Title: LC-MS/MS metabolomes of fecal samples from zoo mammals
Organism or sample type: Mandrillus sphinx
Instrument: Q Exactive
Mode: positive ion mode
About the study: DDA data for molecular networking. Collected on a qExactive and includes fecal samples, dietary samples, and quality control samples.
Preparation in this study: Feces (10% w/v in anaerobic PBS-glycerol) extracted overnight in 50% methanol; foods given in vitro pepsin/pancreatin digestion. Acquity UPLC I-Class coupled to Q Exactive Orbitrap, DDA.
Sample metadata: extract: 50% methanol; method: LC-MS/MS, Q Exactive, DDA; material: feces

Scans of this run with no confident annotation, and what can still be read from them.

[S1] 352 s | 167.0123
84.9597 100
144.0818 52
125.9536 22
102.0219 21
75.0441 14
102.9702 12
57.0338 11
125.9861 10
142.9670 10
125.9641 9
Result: Probably not a sample metabolite as such: calcium adduct ion, CaC5H7N2O2+. (p = 0.60)

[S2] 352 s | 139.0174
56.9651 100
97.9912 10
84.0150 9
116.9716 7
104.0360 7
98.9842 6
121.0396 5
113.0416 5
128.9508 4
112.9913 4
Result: Probably not a sample metabolite as such: calcium adduct ion, CaC4H7N2O+. (p = 0.92)

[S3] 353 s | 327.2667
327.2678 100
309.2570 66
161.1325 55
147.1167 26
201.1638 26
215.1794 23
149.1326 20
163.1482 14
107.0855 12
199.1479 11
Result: Precursor loses H2O to 309.2570. Low-mass fragments fit 163.1482 C12H19+, 161.1325 C12H17+, 149.1326 C11H17+, 147.1167 C11H15+, 107.0855 C8H11+.

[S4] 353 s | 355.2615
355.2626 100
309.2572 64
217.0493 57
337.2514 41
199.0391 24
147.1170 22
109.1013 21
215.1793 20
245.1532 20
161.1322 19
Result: Precursor loses H2O to 337.2514, CH2O2 to 309.2572. Low-mass fragments fit 161.1322 C12H17+, 147.1170 C11H15+, 109.1013 C8H13+.

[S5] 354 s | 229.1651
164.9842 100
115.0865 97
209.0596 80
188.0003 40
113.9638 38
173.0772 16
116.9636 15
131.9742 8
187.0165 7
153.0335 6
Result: Ion formula C10H21N4O2+; adduct and structure open. This scan alone may not settle the call. Some main peaks are unassigned, so the spectrum may be mixed.

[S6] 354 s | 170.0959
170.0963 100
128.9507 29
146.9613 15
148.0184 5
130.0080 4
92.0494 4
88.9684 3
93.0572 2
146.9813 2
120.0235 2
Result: Tentative composition C12H12N+.

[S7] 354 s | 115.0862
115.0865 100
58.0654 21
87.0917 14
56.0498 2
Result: Tentatively 1,3-Dimethyl-2-imidazolidinone, CN1CCN(C)C1=O (C5H10N2O, [M+H]+). (p = 0.68).
Fragment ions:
- 115.0865: C5H11N2O+ precursor
- 87.0917: C4H11N2+ loss of CO
- 58.0654: C3H8N+ loss of C2H3NO
- 56.0498: C3H6N+ loss of C2H5NO
Ranked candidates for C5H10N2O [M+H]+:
- 0.68 1,3-Dimethyl-2-imidazolidinone, CN1CCN(C)C1=O
- 0.07 1-methylpiperazin-2-one, CN1CCNCC1=O
- 0.25 other

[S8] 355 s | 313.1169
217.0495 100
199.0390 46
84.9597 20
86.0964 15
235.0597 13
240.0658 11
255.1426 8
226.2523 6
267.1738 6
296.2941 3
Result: Candidate ion formulas, none certain: C17H17N2O4+, score 0.70. The first would be C17H16N2O4 as [M+H]+. If C17H17N2O4+: fragment formulas: 240.0658 C14H10NO3+, 217.0495 C12H9O4+, 199.0390 C12H7O3+.

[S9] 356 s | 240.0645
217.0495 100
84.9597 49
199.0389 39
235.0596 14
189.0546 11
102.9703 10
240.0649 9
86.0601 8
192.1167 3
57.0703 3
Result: Probably not a sample metabolite as such: calcium adduct ion, CaC8H14N3O3+. (p = 0.84)

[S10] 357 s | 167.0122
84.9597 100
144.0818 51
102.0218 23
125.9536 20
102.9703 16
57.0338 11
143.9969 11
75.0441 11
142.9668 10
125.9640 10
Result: Probably not a sample metabolite as such: calcium adduct ion, CaC5H7N2O2+. (p = 0.60)

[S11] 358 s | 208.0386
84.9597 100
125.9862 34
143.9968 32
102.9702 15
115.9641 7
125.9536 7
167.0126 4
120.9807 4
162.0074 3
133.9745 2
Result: Probably not a sample metabolite as such: calcium adduct ion, CaC7H10N3O2+. (p = 0.80)

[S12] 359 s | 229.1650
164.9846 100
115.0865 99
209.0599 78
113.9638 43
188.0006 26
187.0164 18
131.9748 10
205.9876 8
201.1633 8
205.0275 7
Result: Ion formula C10H21N4O2+; adduct and structure open. This scan alone may not settle the call. Some main peaks are unassigned, so the spectrum may be mixed.

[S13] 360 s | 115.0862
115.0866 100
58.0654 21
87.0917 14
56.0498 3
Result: Tentatively 1,3-Dimethyl-2-imidazolidinone, CN1CCN(C)C1=O (C5H10N2O, [M+H]+). (p = 0.68).
Fragment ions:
- 115.0866: C5H11N2O+ precursor
- 87.0917: C4H11N2+ loss of CO
- 58.0654: C3H8N+ loss of C2H3NO
- 56.0498: C3H6N+ loss of C2H5NO
Ranked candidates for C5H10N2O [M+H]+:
- 0.68 1,3-Dimethyl-2-imidazolidinone, CN1CCN(C)C1=O
- 0.07 1-methylpiperazin-2-one, CN1CCNCC1=O
- 0.25 other

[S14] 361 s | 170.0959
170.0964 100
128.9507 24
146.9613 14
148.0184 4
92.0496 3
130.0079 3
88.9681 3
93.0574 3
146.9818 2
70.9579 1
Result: Tentative composition C12H12N+.

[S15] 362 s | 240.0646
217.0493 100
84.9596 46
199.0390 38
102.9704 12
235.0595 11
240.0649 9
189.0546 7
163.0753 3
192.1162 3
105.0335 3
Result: Probably not a sample metabolite as such: calcium adduct ion, CaC8H14N3O3+. (p = 0.84)

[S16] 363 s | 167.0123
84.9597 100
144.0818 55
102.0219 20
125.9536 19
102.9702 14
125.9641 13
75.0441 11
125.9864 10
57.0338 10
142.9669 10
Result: Probably not a sample metabolite as such: calcium adduct ion, CaC5H7N2O2+. (p = 0.60)

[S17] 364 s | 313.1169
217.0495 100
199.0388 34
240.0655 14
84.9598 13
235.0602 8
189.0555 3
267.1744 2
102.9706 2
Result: Candidate ion formulas, none certain: C17H17N2O4+, score 0.68. The first would be C17H16N2O4 as [M+H]+. If C17H17N2O4+: assigned ions: 240.0655 C14H10NO3+, 217.0495 C12H9O4+, 199.0388 C12H7O3+.

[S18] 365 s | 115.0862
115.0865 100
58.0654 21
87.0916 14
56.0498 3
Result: Tentatively 1,3-Dimethyl-2-imidazolidinone, CN1CCN(C)C1=O (C5H10N2O, [M+H]+). (p = 0.68).
Fragment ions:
- 115.0865: C5H11N2O+ precursor
- 87.0916: C4H11N2+ loss of CO
- 58.0654: C3H8N+ loss of C2H3NO
- 56.0498: C3H6N+ loss of C2H5NO
Ranked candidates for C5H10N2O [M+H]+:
- 0.68 1,3-Dimethyl-2-imidazolidinone, CN1CCN(C)C1=O
- 0.07 1-methylpiperazin-2-one, CN1CCNCC1=O
- 0.25 other

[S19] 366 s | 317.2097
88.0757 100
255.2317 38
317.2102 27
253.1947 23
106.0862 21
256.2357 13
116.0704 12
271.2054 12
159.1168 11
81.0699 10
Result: Ion formula C20H29O3+; adduct and structure open. This scan alone may not settle the call. Some main peaks are unassigned, so the spectrum may be mixed.

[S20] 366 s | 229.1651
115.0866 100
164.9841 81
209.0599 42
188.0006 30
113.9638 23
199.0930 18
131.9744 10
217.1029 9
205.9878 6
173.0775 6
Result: Ion formula C10H21N4O2+; adduct and structure open. This scan alone may not settle the call.

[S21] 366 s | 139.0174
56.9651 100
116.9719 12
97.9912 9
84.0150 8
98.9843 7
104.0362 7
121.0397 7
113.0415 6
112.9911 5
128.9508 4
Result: Probably not a sample metabolite as such: calcium adduct ion, CaC4H7N2O+. (p = 0.92)

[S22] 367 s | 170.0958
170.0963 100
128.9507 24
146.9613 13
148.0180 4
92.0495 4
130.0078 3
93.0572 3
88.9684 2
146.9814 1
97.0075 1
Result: Tentative composition C12H12N+.

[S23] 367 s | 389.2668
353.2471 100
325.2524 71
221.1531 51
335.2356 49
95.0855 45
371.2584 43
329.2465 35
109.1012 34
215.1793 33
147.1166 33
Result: [M+H]+ of C24H36O4; a weak lead is 3,12-Diketocholanic acid, CC(CCC(=O)O)C1CCC2C3CCC4CC(=O)CCC4(C)C3CC(=O)C12C or something close to it. (p = 0.51).
Fragment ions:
- 371.2584: C24H35O3+ loss of H2O
- 353.2471: C24H33O2+ loss of 2 H2O
- 329.2465: C22H33O2+ loss of C2H4O2
- 325.2524: C23H33O+ loss of CH2O2 + H2O
- 221.1531: C14H21O2+
- 215.1793: C16H23+
- 147.1166: C11H15+
- 109.1012: C8H13+
- 95.0855: C7H11+
Ranked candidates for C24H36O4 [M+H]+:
- 0.40 3,12-Diketocholanic acid, CC(CCC(=O)O)C1CCC2C3CCC4CC(=O)CCC4(C)C3CC(=O)C12C
- 0.04 7,12-Dioxo-5beta-cholan-24-oic acid, CC(CCC(=O)O)C1CCC2C3C(=O)CC4CCCCC4(C)C3CC(=O)C12C
- 0.56 other

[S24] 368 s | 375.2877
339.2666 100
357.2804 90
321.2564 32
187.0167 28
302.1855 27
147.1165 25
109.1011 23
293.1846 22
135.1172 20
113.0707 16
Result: Likely formula C24H38O3 ([M+H]+, ion C24H39O3+).

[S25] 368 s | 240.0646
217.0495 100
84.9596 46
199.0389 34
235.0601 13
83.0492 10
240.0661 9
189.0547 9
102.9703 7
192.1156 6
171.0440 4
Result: Probably not a sample metabolite as such: calcium adduct ion, CaC8H14N3O3+. (p = 0.84)

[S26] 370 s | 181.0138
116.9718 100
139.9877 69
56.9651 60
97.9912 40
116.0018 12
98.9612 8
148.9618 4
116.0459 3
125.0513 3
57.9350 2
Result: Reads as inorganic or metal-containing ion. (p = 0.80)

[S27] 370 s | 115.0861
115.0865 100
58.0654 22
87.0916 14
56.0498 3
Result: Likely formula C5H10N2O ([M+H]+, ion C5H11N2O+). (p = 0.90).
Fragment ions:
- 115.0865: C5H11N2O+ precursor
- 87.0916: C4H11N2+ loss of CO
- 58.0654: C3H8N+ loss of C2H3NO
- 56.0498: C3H6N+ loss of C2H5NO
Ranked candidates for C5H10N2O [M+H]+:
- 0.34 1,3-Dimethyl-2-imidazolidinone, CN1CCN(C)C1=O
- 0.07 1-methylpiperazin-2-one, CN1CCNCC1=O
- 0.59 other

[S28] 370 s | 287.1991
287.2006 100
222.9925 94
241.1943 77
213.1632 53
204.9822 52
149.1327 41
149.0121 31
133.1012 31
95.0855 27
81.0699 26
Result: Ion formula C19H27O2+; adduct and structure open. (p = 1.00).
Fragment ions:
- 287.2006: C19H27O2+ precursor
- 241.1943: C18H25+ loss of CH2O2
- 213.1632: C16H21+ loss of C3H6O2
- 149.1327: C11H17+
- 133.1012: C10H13+
- 95.0855: C7H11+
- 81.0699: C6H9+

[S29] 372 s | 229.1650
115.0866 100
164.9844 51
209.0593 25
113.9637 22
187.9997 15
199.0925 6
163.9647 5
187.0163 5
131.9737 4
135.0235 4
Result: Ion formula C10H21N4O2+; adduct and structure open.

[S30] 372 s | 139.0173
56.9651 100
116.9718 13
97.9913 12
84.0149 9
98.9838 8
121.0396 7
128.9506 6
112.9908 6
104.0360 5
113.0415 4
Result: Probably not a sample metabolite as such: calcium adduct ion, CaC4H7N2O+. (p = 0.92)

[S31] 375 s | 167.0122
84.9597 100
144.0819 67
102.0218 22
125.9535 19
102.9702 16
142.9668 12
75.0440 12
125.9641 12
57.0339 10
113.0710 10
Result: Probably not a sample metabolite as such: calcium adduct ion, CaC5H7N2O2+. (p = 0.60)

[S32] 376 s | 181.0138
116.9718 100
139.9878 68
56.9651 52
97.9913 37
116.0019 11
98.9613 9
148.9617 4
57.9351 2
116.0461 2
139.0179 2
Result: Reads as inorganic or metal-containing ion. (p = 0.80)

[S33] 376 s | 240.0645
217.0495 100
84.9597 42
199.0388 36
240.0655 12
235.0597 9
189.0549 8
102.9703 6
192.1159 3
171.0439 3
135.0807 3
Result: Probably not a sample metabolite as such: calcium adduct ion, CaC8H14N3O3+. (p = 0.84)

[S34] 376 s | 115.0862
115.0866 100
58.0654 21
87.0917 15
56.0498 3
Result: Likely formula C5H10N2O ([M+H]+, ion C5H11N2O+). (p = 0.90).
Fragment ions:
- 115.0866: C5H11N2O+ precursor
- 87.0917: C4H11N2+ loss of CO
- 58.0654: C3H8N+ loss of C2H3NO
- 56.0498: C3H6N+ loss of C2H5NO
Ranked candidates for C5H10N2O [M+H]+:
- 0.34 1,3-Dimethyl-2-imidazolidinone, CN1CCN(C)C1=O
- 0.07 1-methylpiperazin-2-one, CN1CCNCC1=O
- 0.59 other
